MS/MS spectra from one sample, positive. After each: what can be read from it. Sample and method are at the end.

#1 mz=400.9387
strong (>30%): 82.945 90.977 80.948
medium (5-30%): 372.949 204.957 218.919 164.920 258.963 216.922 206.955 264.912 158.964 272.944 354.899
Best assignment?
Likely inorganic or metal-containing ion. (p = 0.80). tR 33 s.

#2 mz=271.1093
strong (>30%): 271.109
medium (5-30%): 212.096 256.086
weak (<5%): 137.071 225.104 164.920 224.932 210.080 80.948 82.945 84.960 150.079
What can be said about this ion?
Losses from the precursor: CH2O2 to 225.104. Low-mass fragments fit 137.071 C7H9N2O+. Formula candidates: C13H20O4P+ (score 0.11, explains 39%). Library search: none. tR 37 s.

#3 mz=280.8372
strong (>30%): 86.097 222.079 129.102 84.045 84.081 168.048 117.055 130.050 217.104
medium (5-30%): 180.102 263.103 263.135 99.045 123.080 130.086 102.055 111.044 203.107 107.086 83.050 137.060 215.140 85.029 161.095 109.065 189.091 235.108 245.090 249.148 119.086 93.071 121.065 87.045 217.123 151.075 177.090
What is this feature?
Likely inorganic or metal-containing ion. This scan alone may not settle the call. (p = 0.78). tR 37 s.

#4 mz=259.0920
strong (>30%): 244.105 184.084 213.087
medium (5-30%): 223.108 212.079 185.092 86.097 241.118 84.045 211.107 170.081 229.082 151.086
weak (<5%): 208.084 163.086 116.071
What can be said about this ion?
Losses from the precursor: CH2O2 to 213.087, C2H2O3 to 185.092. Low-mass fragments fit 151.086 C8H11N2O+, 86.097 C5H12N+, 84.045 C4H6NO+. No formula scored well. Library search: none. tR 37 s.

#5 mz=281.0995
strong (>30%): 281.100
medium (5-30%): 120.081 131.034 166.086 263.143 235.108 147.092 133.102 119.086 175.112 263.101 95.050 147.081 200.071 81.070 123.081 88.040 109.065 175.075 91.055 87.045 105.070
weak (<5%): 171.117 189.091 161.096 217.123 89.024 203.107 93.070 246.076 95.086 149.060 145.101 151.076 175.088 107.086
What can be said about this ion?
Low-mass fragments fit 147.092 C9H11N2+, 131.034 C5H7O4+, 120.081 C8H10N+, 119.086 C9H11+, 109.065 C7H9O+, 107.086 C8H11+, 105.070 C8H9+, 95.086 C7H11+, 95.050 C6H7O+, 93.070 C7H9+, 91.055 C7H7+, 89.024 C3H5O3+, 88.040 C3H6NO2+, 87.045 C4H7O2+, 81.070 C6H9+. Commonly read as 120.081 (phenylalanine immonium), 91.055 (benzyl or tropylium), though other structures fit. No formula scored well. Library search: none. tR 164 s.

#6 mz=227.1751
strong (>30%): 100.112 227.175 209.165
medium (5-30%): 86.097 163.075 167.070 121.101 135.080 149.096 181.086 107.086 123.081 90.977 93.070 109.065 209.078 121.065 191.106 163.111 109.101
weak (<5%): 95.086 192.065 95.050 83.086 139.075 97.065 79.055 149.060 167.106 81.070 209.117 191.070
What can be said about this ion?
Ion formula C12H23N2O2+; adduct and structure open. This scan alone may not settle the call. (p = 0.90). tR 171 s.
Fragment ions: 79.055: C6H7+; 81.070: C6H9+; 83.086: C6H11+; 86.097: C5H12N+; 93.070: C7H9+; 95.050: C6H7O+; 95.086: C7H11+; 97.065: C6H9O+; 100.112: C6H14N+; 107.086: C8H11+; 109.065: C7H9O+; 109.101: C8H13+; 121.065: C8H9O+; 139.075: C8H11O2+; 149.096: C10H13O+; 167.106: C10H15O2+; 209.165: C12H21N2O+; 227.175: C12H23N2O2+ (precursor)

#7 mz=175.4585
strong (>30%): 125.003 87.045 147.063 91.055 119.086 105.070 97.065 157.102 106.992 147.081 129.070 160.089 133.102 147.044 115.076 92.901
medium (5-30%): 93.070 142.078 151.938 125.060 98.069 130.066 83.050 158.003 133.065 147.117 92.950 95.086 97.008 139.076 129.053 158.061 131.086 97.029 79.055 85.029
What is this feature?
No formula scored well. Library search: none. tR 171 s.

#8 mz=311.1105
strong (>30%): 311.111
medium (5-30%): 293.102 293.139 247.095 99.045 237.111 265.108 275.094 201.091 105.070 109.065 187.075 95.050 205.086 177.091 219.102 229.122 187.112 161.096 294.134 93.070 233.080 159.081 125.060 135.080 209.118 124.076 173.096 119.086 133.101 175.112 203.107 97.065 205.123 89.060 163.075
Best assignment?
Losses from the precursor: CH2O2 + H2O to 247.095, C2H2O3 to 237.111. Low-mass fragments fit 125.060 C7H9O2+, 124.076 C7H10NO+, 119.086 C9H11+, 109.065 C7H9O+, 105.070 C8H9+, 99.045 C5H7O2+, 97.065 C6H9O+, 95.050 C6H7O+, 93.070 C7H9+, 89.060 C4H9O2+. Commonly read as 89.060 (polyethylene glycol unit), though other structures fit. No formula scored well. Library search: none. tR 195 s.

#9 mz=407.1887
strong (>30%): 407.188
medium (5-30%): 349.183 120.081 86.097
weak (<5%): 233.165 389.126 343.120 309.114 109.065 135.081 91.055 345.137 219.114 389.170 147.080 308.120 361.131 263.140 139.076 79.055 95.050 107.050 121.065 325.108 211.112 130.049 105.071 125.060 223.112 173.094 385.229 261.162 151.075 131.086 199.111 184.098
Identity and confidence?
Low-mass fragments fit 121.065 C8H9O+, 120.081 C8H10N+, 109.065 C7H9O+, 107.050 C7H7O+, 91.055 C7H7+, 86.097 C5H12N+. Commonly read as 120.081 (phenylalanine immonium), 86.097 (leucine or isoleucine immonium), though other structures fit. No formula scored well. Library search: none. tR 212 s.

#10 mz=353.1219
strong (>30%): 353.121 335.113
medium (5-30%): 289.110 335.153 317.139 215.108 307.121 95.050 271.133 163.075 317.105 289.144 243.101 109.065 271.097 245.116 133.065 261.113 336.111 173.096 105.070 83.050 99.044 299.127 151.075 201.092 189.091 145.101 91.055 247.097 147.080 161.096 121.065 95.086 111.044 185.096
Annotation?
Losses from the precursor: H2O to 335.113. Low-mass fragments fit 121.065 C8H9O+, 111.044 C6H7O2+, 109.065 C7H9O+, 105.070 C8H9+, 99.044 C5H7O2+, 95.086 C7H11+, 95.050 C6H7O+, 83.050 C5H7O+. No formula scored well. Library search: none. tR 214 s.

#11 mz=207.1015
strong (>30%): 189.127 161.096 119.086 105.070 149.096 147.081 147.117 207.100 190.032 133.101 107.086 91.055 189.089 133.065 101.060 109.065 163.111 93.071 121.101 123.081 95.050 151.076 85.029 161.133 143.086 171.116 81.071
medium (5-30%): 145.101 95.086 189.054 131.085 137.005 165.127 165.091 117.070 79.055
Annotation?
Losses from the precursor: CO2 to 163.111, CH2O2 to 161.096, C2H4O2 to 147.081, CH2O2 + H2O to 143.086. Low-mass fragments fit 149.096 C10H13O+, 147.117 C11H15+, 143.086 C11H11+, 119.086 C9H11+, 117.070 C9H9+, 109.065 C7H9O+, 107.086 C8H11+, 105.070 C8H9+, 101.060 C5H9O2+, 95.086 C7H11+, 95.050 C6H7O+, 93.071 C7H9+, 91.055 C7H7+, 85.029 C4H5O2+, 81.071 C6H9+, 79.055 C6H7+. Commonly read as 91.055 (benzyl or tropylium), though other structures fit. No formula scored well. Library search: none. tR 216 s.

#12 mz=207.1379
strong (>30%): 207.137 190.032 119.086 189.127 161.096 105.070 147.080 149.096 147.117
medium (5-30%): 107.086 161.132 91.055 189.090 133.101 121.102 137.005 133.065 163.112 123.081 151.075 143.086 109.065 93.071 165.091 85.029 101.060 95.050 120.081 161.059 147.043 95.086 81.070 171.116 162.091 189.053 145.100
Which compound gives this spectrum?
Losses from the precursor: CH2O2 to 161.132, C2H6O to 161.096, C4H8 to 151.075, C2H4O2 to 147.117. Low-mass fragments fit 163.112 C11H15O+, 161.132 C12H17+, 149.096 C10H13O+, 147.117 C11H15+, 119.086 C9H11+, 109.065 C7H9O+, 107.086 C8H11+, 105.070 C8H9+, 101.060 C5H9O2+, 95.086 C7H11+, 95.050 C6H7O+, 93.071 C7H9+, 91.055 C7H7+, 85.029 C4H5O2+, 81.070 C6H9+. Commonly read as 91.055 (benzyl or tropylium), though other structures fit. No formula scored well. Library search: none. tR 217 s.

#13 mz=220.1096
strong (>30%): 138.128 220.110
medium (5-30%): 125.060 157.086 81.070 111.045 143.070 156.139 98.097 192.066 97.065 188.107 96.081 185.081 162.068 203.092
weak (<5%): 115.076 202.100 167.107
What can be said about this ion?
C9H19NO3P+; most likely C9H18NO3P as [M+H]+. No structure assigned. (p = 0.78). tR 217 s.
Fragment ions: 81.070: C6H9+; 96.081: C6H10N+; 98.097: C6H12N+; 138.128: C9H16N+; 220.110: C9H19NO3P+ (precursor)

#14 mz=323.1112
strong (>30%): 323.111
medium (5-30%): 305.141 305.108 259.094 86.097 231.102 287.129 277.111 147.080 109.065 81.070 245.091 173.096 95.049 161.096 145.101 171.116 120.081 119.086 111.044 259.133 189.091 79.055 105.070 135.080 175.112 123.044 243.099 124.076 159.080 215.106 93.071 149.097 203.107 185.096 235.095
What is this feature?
Losses from the precursor: C6H8O6 to 147.080. Low-mass fragments fit 149.097 C10H13O+, 124.076 C7H10NO+, 123.044 C7H7O2+, 120.081 C8H10N+, 119.086 C9H11+, 111.044 C6H7O2+, 109.065 C7H9O+, 105.070 C8H9+, 95.049 C6H7O+, 93.071 C7H9+, 86.097 C5H12N+, 81.070 C6H9+, 79.055 C6H7+. Commonly read as 120.081 (phenylalanine immonium), 86.097 (leucine or isoleucine immonium), though other structures fit. No formula scored well. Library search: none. tR 223 s.

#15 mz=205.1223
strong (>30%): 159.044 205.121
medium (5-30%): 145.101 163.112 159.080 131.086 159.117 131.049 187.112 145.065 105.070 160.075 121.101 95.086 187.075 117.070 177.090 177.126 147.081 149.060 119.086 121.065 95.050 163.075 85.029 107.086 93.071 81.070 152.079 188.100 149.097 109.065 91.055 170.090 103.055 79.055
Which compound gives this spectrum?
Losses from the precursor: H2O to 187.112, C2H2O to 163.112, CH2O2 to 159.117, C2H6O to 159.080. Low-mass fragments fit 163.112 C11H15O+, 159.117 C12H15+, 149.097 C10H13O+, 121.065 C8H9O+, 119.086 C9H11+, 117.070 C9H9+, 109.065 C7H9O+, 107.086 C8H11+, 105.070 C8H9+, 103.055 C8H7+, 95.086 C7H11+, 95.050 C6H7O+, 93.071 C7H9+, 91.055 C7H7+, 85.029 C4H5O2+, 81.070 C6H9+, 79.055 C6H7+. No formula scored well. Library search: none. tR 224 s.

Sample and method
Source given for the study: environmental samples
MS platform: Q Exactive
Run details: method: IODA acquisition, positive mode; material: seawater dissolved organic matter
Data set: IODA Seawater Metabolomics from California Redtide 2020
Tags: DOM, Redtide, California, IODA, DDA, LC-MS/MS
